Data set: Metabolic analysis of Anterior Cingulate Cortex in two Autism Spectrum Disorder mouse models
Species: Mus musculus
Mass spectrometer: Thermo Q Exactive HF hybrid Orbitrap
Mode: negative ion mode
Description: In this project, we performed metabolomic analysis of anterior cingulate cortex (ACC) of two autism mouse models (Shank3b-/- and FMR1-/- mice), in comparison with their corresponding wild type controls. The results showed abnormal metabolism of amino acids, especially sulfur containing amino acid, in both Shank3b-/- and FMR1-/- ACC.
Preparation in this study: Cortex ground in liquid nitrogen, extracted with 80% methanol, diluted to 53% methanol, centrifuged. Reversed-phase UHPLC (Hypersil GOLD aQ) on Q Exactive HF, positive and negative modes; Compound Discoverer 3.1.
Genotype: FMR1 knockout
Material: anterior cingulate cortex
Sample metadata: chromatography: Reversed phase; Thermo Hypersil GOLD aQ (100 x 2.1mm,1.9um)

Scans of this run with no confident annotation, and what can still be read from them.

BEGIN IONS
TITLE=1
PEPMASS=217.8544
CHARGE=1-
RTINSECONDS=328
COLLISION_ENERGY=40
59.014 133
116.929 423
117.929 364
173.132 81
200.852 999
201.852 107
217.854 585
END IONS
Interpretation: Likely inorganic or metal-containing ion. Confidence 0.80.

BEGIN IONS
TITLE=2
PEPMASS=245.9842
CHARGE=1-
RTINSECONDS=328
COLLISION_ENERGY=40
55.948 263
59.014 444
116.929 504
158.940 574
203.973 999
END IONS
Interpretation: Likely inorganic or metal-containing ion. Confidence 0.80.

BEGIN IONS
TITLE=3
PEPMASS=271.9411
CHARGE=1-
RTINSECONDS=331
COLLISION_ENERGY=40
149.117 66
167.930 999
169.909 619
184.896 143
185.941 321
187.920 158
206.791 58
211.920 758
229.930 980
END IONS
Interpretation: Likely inorganic or metal-containing ion. Confidence 0.80.

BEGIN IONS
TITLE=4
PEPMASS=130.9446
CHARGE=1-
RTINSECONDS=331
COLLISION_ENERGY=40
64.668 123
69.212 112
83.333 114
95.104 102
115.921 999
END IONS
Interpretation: Likely inorganic or metal-containing ion. This scan alone may not settle the call. Confidence 0.78.

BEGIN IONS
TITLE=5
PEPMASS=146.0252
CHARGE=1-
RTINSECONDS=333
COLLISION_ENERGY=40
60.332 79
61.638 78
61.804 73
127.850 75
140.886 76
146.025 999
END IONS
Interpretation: Ion formula C8H4NO2-; adduct and structure open. This scan alone may not settle the call.

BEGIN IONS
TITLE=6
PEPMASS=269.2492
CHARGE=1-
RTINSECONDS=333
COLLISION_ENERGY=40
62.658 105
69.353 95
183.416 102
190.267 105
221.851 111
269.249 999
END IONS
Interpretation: Best ion formula, uncertain: C17H33O2-. This scan alone may not settle the call.

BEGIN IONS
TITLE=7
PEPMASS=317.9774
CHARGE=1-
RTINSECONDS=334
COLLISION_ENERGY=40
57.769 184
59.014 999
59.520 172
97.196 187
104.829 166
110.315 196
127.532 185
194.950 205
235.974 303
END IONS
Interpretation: Reads as salt cluster ion (C6H11NO8PNaK-). This scan alone may not settle the call. Confidence 0.93.

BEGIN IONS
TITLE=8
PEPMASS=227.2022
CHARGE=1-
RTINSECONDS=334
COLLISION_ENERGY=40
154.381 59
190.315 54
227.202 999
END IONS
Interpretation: Ion formula C14H27O2-; adduct and structure open. This scan alone may not settle the call.

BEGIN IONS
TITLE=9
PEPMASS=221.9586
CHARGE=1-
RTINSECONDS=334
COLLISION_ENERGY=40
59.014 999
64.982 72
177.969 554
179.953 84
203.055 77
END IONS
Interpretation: Neutral losses: CO2 to 177.969.

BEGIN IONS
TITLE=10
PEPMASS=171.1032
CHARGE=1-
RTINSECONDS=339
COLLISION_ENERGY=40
127.113 68 C8H15O- loss of CO2
143.874 33
171.103 999 precursor
END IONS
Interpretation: Ion formula C9H15O3-; adduct and structure open. This scan alone may not settle the call. Confidence 0.95.

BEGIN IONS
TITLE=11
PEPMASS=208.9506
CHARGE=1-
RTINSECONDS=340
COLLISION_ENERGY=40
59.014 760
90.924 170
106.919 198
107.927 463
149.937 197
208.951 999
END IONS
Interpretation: Likely inorganic or metal-containing ion. Confidence 0.80.

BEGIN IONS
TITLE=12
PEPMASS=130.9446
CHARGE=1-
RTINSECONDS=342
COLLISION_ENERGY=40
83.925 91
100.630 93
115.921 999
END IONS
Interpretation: Likely inorganic or metal-containing ion. This scan alone may not settle the call. Confidence 0.78.

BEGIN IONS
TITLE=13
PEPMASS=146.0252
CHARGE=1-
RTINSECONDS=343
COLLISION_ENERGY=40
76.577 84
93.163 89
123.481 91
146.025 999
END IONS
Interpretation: Best ion formula, uncertain: C8H4NO2-. This scan alone may not settle the call.

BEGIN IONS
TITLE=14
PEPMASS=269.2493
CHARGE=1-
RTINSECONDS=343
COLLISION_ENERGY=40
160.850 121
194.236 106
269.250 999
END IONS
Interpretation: Best ion formula, uncertain: C17H33O2-. This scan alone may not settle the call.

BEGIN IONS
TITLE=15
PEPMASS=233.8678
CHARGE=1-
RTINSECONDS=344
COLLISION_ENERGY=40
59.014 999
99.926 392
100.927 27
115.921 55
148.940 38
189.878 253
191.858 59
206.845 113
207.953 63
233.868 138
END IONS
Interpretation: Likely inorganic or metal-containing ion. Confidence 0.80.

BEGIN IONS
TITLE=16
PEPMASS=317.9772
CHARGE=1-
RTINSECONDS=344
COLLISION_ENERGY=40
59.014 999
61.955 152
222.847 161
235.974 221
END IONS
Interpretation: Reads as salt cluster ion (C6H11NO8PNaK-). This scan alone may not settle the call. Confidence 0.83.

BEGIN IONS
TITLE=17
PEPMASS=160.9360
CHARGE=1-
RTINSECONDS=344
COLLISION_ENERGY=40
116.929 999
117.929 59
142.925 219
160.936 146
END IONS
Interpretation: Likely inorganic or metal-containing ion. Confidence 0.80.

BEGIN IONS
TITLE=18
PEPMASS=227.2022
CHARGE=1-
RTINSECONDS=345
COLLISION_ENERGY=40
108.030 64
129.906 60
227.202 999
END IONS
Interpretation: Best ion formula, uncertain: C14H27O2-. This scan alone may not settle the call.

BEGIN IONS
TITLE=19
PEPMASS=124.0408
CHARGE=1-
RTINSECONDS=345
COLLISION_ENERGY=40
59.015 150 C2H3O2- loss of C4H3N
66.035 470 C4H4N- loss of C2H2O2
94.030 999 C5H4NO- loss of CH2O
124.041 538 precursor
END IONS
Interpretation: Ion C6H6NO2-, likely [M-H]- of C6H7NO2; structure open. Confidence 0.89.
Candidates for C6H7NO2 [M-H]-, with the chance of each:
- 5-(hydroxymethyl)-1H-pyrrole-2-carbaldehyde, O=Cc1ccc(CO)[nH]1 (0.11)
- 2-hydroxy-1-(1H-pyrrol-2-yl)ethanone, O=C(CO)c1ccc[nH]1 (in silico) (0.06)
- 6-(hydroxymethyl)pyridin-3-ol, OCc1ccc(O)cn1 (0.04)
- not listed (0.79)

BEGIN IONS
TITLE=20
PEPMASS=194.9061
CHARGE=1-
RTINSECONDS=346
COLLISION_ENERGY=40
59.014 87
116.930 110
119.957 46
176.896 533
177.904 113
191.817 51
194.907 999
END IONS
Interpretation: Likely inorganic or metal-containing ion. Confidence 0.80.

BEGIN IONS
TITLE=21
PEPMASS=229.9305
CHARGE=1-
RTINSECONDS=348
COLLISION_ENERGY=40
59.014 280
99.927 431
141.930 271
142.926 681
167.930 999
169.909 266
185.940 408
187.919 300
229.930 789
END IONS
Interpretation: Likely inorganic or metal-containing ion. Confidence 0.80.

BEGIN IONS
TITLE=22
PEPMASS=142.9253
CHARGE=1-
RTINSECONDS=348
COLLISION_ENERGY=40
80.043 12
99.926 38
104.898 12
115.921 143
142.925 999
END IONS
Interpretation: Best ion formula, uncertain: C3BrN2-. This scan alone may not settle the call.

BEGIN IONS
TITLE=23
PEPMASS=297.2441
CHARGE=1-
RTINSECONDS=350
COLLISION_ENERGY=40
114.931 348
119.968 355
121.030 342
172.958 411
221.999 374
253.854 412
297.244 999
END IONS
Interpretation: Best ion formula, uncertain: C18H33O3-. Much of the strong signal is not assigned to this ion.

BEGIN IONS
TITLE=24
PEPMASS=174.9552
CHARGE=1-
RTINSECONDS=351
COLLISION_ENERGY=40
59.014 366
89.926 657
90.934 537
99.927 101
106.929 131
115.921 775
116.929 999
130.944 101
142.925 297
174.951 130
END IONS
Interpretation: Likely inorganic or metal-containing ion. Confidence 0.80. The spectrum may be mixed.

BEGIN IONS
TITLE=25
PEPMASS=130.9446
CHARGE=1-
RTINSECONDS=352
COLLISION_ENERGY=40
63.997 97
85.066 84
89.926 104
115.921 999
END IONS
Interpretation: Likely inorganic or metal-containing ion. Confidence 0.80.

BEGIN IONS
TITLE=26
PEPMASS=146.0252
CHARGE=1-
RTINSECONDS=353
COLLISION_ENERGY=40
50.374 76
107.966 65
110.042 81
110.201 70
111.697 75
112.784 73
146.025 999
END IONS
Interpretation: Best ion formula, uncertain: C8H4NO2-. This scan alone may not settle the call.

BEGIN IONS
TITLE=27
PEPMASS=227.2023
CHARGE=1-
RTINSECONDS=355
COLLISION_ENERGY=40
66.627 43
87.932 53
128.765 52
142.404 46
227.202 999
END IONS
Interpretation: Best ion formula, uncertain: C14H27O2-. This scan alone may not settle the call.

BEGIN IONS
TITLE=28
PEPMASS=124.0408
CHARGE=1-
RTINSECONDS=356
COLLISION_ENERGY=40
66.035 511 C4H4N- loss of C2H2O2
67.483 181
89.285 176
94.030 999 C5H4NO- loss of CH2O
100.690 217
124.041 709 precursor
END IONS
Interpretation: Ion C6H6NO2-, likely [M-H]- of C6H7NO2; structure open. Class: Organooxygen compounds. Confidence 0.99.
Candidates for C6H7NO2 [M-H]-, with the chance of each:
- 5-(hydroxymethyl)-1H-pyrrole-2-carbaldehyde, O=Cc1ccc(CO)[nH]1 (0.33)
- 4-(hydroxymethyl)-1H-pyrrole-2-carbaldehyde, O=Cc1cc(CO)c[nH]1 (0.11)
- 3-(hydroxymethyl)-1H-pyrrole-2-carbaldehyde, O=Cc1[nH]ccc1CO (0.03)
- not listed (0.53)

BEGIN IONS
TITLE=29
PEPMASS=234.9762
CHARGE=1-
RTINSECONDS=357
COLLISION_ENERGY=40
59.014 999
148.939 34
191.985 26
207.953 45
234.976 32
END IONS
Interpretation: Tentative formulas, best first: C6H4ClN2O6-, score 0.10.

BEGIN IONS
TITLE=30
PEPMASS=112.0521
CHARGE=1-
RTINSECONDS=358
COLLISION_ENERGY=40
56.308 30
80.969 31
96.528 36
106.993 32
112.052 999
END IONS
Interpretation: Best ion formula, uncertain: C4H6N3O-. This scan alone may not settle the call.

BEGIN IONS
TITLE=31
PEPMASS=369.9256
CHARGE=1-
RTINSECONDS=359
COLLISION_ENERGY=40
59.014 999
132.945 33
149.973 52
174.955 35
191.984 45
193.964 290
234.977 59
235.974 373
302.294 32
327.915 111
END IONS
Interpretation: Likely inorganic or metal-containing ion. Confidence 0.80.

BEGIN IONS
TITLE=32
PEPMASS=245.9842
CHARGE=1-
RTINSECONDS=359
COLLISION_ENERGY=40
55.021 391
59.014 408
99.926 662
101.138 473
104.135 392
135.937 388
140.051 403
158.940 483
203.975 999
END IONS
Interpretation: Likely inorganic or metal-containing ion. Confidence 0.80.

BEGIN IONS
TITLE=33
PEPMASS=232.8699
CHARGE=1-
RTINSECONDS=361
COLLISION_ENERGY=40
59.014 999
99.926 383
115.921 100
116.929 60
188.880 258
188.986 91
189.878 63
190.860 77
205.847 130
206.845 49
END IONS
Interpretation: Likely inorganic or metal-containing ion. Confidence 0.80. The spectrum may be mixed.

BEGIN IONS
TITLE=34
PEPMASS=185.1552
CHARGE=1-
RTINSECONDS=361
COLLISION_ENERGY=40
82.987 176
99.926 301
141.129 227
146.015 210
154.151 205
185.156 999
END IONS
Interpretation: Ion C11H21O2-, likely [M-H]- of C11H22O2; structure open. The spectrum may be mixed.
